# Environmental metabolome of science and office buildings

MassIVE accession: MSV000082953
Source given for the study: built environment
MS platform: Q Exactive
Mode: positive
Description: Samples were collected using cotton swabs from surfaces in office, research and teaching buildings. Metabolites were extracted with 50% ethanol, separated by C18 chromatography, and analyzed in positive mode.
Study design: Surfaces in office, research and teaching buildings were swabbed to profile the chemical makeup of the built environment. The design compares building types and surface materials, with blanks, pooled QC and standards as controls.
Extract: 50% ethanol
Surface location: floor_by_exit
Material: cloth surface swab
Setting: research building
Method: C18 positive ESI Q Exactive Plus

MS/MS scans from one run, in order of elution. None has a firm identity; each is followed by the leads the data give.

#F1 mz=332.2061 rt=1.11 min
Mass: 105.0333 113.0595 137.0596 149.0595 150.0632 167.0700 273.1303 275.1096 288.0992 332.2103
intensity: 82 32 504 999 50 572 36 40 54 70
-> Ion C16H30NO6+, likely [M+NH4]+ of C16H26O6; structure open. This scan alone may not settle the call. Estimated probability 0.72.
Assigned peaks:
  m/z 105.0333 C7H5O+
  m/z 137.0596 C8H9O2+
  m/z 149.0595 C9H9O2+
  m/z 167.0700 C9H11O3+
  m/z 332.2103 C16H30NO6+ precursor

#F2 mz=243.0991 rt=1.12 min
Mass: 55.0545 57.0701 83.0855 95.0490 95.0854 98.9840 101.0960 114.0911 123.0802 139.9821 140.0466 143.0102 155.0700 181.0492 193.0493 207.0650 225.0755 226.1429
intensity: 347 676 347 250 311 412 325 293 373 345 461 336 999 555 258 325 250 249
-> [M+H]+ of C8H19O6P, probably 2-butoxyethyl 2-hydroxyethyl hydrogen phosphate, CCCCOCCOP(=O)(O)OCCO. Estimated probability 0.71.
Candidates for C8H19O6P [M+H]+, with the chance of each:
  2-butoxyethyl 2-hydroxyethyl hydrogen phosphate, CCCCOCCOP(=O)(O)OCCO: 71%
  something else: 29%
Assigned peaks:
  m/z 55.0545 C4H7+
  m/z 57.0701 C4H9+
  m/z 83.0855 C6H11+
  m/z 95.0490 C6H7O+
  m/z 95.0854 C7H11+
  m/z 98.9840 H4O4P+
  m/z 101.0960 C6H13O+
  m/z 123.0802 C8H11O+
  m/z 140.0466 C7H8O3+•
  m/z 143.0102 C2H8O5P+
  m/z 155.0700 C8H11O3+ loss of H9O3P

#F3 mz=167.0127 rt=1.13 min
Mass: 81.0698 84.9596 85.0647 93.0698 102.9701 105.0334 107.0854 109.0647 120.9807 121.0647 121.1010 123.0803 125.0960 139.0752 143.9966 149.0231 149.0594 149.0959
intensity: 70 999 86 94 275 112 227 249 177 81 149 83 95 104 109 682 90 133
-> Reads as inorganic or metal-containing ion. This scan alone may not settle the call. Estimated probability 0.78.

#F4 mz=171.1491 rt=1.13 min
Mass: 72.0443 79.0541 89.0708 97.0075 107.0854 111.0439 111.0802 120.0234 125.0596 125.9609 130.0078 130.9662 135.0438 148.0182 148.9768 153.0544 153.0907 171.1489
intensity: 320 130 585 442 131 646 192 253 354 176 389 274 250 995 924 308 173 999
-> Best ion formula, uncertain: C9H19N2O+. This scan alone may not settle the call. Much of the strong signal is not assigned to this ion.

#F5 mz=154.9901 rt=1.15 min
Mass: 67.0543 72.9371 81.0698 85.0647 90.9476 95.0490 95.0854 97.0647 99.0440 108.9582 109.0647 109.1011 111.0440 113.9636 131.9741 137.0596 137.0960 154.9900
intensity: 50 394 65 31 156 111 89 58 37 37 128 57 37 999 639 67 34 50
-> Reads as inorganic or metal-containing ion. Estimated probability 0.80.

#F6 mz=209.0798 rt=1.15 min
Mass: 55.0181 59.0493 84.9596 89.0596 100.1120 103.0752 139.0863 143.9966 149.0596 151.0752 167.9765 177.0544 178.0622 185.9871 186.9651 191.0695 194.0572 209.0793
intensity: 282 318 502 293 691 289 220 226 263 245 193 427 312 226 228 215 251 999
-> The ion is C11H13O4+. This scan alone may not settle the call. Estimated probability 0.94.
Assigned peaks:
  m/z 55.0181 C3H3O+
  m/z 59.0493 C3H7O+
  m/z 89.0596 C4H9O2+
  m/z 149.0596 C9H9O2+ loss of C2H4O2
  m/z 151.0752 C9H11O2+ loss of C2H2O2
  m/z 177.0544 C10H9O3+ loss of CH4O
  m/z 178.0622 C10H10O3+•
  m/z 191.0695 C11H11O3+ loss of H2O
  m/z 194.0572 C10H10O4+•
  m/z 209.0793 C11H13O4+ precursor

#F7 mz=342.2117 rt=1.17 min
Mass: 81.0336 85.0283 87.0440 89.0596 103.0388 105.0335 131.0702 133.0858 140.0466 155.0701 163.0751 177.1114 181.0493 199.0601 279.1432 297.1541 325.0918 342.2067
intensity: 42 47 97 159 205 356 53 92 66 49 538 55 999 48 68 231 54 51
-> Ion C14H32NO8+, likely [M+NH4]+ of C14H28O8; structure open. Estimated probability 0.86.
Candidates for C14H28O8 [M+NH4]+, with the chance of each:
  CCOC(=O)COCCOCCOCCOCCOCCO: 12%
  something else: 88%
Assigned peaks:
  m/z 81.0336 C5H5O+
  m/z 85.0283 C4H5O2+
  m/z 87.0440 C4H7O2+
  m/z 89.0596 C4H9O2+
  m/z 103.0388 C4H7O3+
  m/z 105.0335 C7H5O+
  m/z 131.0702 C6H11O3+
  m/z 133.0858 C6H13O3+
  m/z 155.0701 C8H11O3+
  m/z 163.0751 C10H11O2+
  m/z 177.1114 C8H17O4+
  m/z 181.0493 C9H9O4+
  m/z 279.1432 C12H23O7+ loss of C2H9NO
  m/z 297.1541 C12H25O8+ loss of C2H7N

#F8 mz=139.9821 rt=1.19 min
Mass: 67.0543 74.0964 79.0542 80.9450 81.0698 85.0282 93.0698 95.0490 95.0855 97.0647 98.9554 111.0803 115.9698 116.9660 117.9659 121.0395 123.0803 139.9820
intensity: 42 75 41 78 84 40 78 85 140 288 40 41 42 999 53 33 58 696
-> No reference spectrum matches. No formula scored well.

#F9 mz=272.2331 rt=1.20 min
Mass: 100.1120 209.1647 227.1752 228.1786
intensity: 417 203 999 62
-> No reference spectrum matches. Candidate ion formulas, none certain: C14H30N3O2+ 0.78. If right, neutral C14H29N3O2, [M+H]+. Under C14H30N3O2+: main product ions: 227.1752 C12H23N2O2+, 209.1647 C12H21N2O+, 100.1120 C6H14N+. Neutral losses: C2H7N to 227.1752.

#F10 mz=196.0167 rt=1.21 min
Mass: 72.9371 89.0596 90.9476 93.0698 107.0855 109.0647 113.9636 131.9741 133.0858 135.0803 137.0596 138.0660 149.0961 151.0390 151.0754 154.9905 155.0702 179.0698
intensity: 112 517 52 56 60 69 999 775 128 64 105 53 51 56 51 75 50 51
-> Probably not a sample metabolite as such: iron adduct ion, FeC6H10N3O+. Estimated probability 0.73.

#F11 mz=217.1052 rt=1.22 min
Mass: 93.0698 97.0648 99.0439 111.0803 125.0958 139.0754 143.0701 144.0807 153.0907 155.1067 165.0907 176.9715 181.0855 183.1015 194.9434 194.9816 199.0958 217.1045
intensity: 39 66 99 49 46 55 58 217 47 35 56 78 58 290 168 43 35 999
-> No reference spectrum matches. No formula scored well. Neutral losses: H2O to 199.0958. Small ions: 155.1067 C9H15O2+, 143.0701 C7H11O3+, 139.0754 C8H11O2+, 125.0958 C8H13O+, 111.0803 C7H11O+, 99.0439 C5H7O2+, 97.0648 C6H9O+, 93.0698 C7H9+.

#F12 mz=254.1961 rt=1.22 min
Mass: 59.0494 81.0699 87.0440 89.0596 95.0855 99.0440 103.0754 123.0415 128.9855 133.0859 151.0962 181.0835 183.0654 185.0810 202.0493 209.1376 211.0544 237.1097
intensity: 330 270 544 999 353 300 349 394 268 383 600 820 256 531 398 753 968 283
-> Ion C11H28NO5+, likely [M+NH4]+ of C11H24O5; structure open. This scan alone may not settle the call. Estimated probability 0.70.
Assigned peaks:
  m/z 59.0494 C3H7O+
  m/z 81.0699 C6H9+
  m/z 87.0440 C4H7O2+
  m/z 89.0596 C4H9O2+
  m/z 95.0855 C7H11+
  m/z 99.0440 C5H7O2+
  m/z 103.0754 C5H11O2+
  m/z 133.0859 C6H13O3+
  m/z 151.0962 C6H15O4+
  m/z 209.1376 C9H21O5+ loss of C2H7N

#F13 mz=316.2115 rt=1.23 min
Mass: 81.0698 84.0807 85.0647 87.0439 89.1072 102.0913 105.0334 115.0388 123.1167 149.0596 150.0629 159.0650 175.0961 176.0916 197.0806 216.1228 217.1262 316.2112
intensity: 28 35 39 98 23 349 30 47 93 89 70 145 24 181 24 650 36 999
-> [M+H]+ of C16H29NO5; best candidate, uncertain: COC(=O)CCC(=O)OCCN1C(C)(C)CC(O)CC1(C)C. Estimated probability 0.62.
Candidates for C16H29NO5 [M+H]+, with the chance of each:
  COC(=O)CCC(=O)OCCN1C(C)(C)CC(O)CC1(C)C: 62%
  C=C(CC(=O)OC)OOCCN1C(C)(C)CC(O)CC1(C)C: 6%
  COC(=O)CCC(=O)OCCN1C(C)(C)CCC(O)C1(C)C: 3%
  something else: 29%
Assigned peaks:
  m/z 81.0698 C6H9+
  m/z 84.0807 C5H10N+
  m/z 85.0647 C5H9O+
  m/z 87.0439 C4H7O2+
  m/z 102.0913 C5H12NO+
  m/z 105.0334 C7H5O+
  m/z 115.0388 C5H7O3+
  m/z 123.1167 C9H15+
  m/z 149.0596 C9H9O2+
  m/z 159.0650 C7H11O4+
  m/z 176.0916 C7H14NO4+
  m/z 216.1228 C10H18NO4+
  m/z 316.2112 C16H30NO5+ precursor

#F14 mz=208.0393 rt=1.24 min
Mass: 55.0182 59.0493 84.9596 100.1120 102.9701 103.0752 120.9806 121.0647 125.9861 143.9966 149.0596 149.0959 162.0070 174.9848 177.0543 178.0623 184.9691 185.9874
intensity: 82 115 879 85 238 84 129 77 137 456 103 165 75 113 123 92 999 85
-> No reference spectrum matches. No formula scored well. Small ions: 59.0493 C3H7O+, 55.0182 C3H3O+.

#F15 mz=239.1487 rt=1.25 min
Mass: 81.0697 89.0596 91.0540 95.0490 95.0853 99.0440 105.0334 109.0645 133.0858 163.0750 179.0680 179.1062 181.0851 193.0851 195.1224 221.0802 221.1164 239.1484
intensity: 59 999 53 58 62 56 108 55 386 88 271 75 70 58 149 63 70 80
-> [M+H]+ of C10H22O6; a weak lead is pentaethylene glycol, OCCOCCOCCOCCOCCO or something close to it. Estimated probability 0.58.
Candidates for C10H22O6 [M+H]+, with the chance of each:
  pentaethylene glycol, OCCOCCOCCOCCOCCO: 43%
  something else: 57%
Assigned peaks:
  m/z 81.0697 C6H9+
  m/z 89.0596 C4H9O2+
  m/z 91.0540 C7H7+
  m/z 95.0490 C6H7O+
  m/z 95.0853 C7H11+
  m/z 99.0440 C5H7O2+
  m/z 105.0334 C7H5O+
  m/z 109.0645 C7H9O+
  m/z 133.0858 C6H13O3+
  m/z 195.1224 C8H19O5+ loss of C2H4O
  m/z 239.1484 C10H23O6+ precursor

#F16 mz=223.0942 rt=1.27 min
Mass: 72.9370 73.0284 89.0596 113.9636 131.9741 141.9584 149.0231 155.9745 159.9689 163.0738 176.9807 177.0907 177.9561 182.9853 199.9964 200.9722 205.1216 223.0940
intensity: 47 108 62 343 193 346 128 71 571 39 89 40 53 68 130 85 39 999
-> Best ion formula, uncertain: C10H16NaO4+. The call may need more than this one scan. Much of the strong signal is not assigned to this ion.

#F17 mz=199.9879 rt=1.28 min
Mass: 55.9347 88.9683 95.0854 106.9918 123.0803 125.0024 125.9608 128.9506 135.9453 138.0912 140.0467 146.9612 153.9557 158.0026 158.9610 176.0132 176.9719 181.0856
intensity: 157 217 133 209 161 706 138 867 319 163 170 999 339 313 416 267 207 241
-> Probably not a sample metabolite as such: iron adduct ion, FeC5H8N2O3+. Estimated probability 0.95.

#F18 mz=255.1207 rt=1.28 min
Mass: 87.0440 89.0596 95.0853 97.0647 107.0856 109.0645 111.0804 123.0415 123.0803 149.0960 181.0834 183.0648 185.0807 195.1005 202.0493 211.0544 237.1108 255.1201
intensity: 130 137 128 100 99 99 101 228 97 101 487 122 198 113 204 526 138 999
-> Best ion formula, uncertain: C11H20NaO5+. This scan alone may not settle the call. Estimated probability 0.67.
Assigned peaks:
  m/z 87.0440 C4H7O2+
  m/z 89.0596 C4H9O2+
  m/z 95.0853 C7H11+
  m/z 97.0647 C6H9O+
  m/z 107.0856 C8H11+
  m/z 109.0645 C7H9O+
  m/z 111.0804 C7H11O+
  m/z 123.0415 C5H8NaO2+
  m/z 123.0803 C8H11O+
  m/z 149.0960 C10H13O+
  m/z 181.0834 C8H14NaO3+ loss of C3H6O2
  m/z 185.0807 C9H13O4+ loss of C2H7NaO
  m/z 195.1005 C11H15O3+ loss of H5NaO2
  m/z 255.1201 C11H20NaO5+ precursor

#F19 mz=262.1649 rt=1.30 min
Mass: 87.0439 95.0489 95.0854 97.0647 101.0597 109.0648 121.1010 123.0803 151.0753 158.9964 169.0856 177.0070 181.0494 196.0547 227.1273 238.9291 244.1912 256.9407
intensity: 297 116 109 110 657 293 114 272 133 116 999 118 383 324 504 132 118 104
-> Best ion formula, uncertain: C12H24NO5+. Estimated probability 0.83.
Assigned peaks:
  m/z 87.0439 C4H7O2+
  m/z 95.0489 C6H7O+
  m/z 95.0854 C7H11+
  m/z 97.0647 C6H9O+
  m/z 101.0597 C5H9O2+
  m/z 109.0648 C7H9O+
  m/z 121.1010 C9H13+
  m/z 123.0803 C8H11O+
  m/z 151.0753 C9H11O2+
  m/z 169.0856 C9H13O3+ loss of C3H11NO2
  m/z 227.1273 C12H19O4+ loss of H2O + NH3

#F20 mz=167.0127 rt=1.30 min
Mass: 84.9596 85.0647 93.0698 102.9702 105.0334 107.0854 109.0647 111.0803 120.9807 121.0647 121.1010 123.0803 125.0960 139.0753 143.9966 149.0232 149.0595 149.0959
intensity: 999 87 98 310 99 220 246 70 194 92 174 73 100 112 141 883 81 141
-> Reads as inorganic or metal-containing ion. This scan alone may not settle the call. Estimated probability 0.78.

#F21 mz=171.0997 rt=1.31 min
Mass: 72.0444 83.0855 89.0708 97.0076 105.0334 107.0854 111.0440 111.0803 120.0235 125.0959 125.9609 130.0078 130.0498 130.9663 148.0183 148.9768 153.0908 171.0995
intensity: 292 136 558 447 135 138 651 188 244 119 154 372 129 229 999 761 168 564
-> Best ion formula, uncertain: C12H12N+. What was isolated is the M+1 isotope of that ion.

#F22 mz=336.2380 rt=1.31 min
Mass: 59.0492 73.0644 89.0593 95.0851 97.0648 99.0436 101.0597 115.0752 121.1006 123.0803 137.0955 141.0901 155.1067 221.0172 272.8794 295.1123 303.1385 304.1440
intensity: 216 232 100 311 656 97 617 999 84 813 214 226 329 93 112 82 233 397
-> Ion C16H34NO6+, likely [M+NH4]+ of C16H30O6; structure open. Estimated probability 0.85.
Assigned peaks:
  m/z 59.0492 C3H7O+
  m/z 73.0644 C4H9O+
  m/z 89.0593 C4H9O2+
  m/z 95.0851 C7H11+
  m/z 97.0648 C6H9O+
  m/z 99.0436 C5H7O2+
  m/z 101.0597 C5H9O2+
  m/z 115.0752 C6H11O2+
  m/z 121.1006 C9H13+
  m/z 123.0803 C8H11O+
  m/z 137.0955 C9H13O+
  m/z 141.0901 C8H13O2+
  m/z 155.1067 C9H15O2+

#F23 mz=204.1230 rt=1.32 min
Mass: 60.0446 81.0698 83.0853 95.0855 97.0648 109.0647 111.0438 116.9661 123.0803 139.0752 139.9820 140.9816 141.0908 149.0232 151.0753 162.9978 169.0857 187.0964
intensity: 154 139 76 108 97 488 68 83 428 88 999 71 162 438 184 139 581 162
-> Ion C9H18NO4+, likely [M+NH4]+ of C9H14O4; structure open. Estimated probability 0.99.
Assigned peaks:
  m/z 81.0698 C6H9+
  m/z 83.0853 C6H11+
  m/z 95.0855 C7H11+
  m/z 97.0648 C6H9O+
  m/z 109.0647 C7H9O+ loss of C2H9NO3
  m/z 111.0438 C6H7O2+ loss of C3H11NO2
  m/z 123.0803 C8H11O+ loss of CH7NO3
  m/z 139.0752 C8H11O2+ loss of CH7NO2
  m/z 141.0908 C8H13O2+ loss of CH5NO2
  m/z 151.0753 C9H11O2+ loss of 2 H2O + NH3
  m/z 169.0857 C9H13O3+ loss of H2O + NH3
  m/z 187.0964 C9H15O4+ loss of NH3

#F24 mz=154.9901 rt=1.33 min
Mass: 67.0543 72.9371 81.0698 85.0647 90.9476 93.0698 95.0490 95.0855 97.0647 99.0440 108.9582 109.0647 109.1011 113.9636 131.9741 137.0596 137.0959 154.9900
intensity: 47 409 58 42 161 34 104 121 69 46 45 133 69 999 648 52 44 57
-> Reads as inorganic or metal-containing ion. Estimated probability 0.80.

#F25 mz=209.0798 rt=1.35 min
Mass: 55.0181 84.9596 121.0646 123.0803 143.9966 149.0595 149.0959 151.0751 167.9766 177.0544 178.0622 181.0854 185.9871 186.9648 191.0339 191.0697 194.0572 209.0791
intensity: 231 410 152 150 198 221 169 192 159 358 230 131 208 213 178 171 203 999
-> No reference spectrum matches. No formula scored well. Neutral losses: H2O to 191.0697, CH4O to 177.0544, C2H4O2 to 149.0595, C3H2O3 to 123.0803. Small ions: 151.0751 C9H11O2+, 149.0959 C10H13O+, 123.0803 C8H11O+, 121.0646 C8H9O+, 55.0181 C3H3O+.
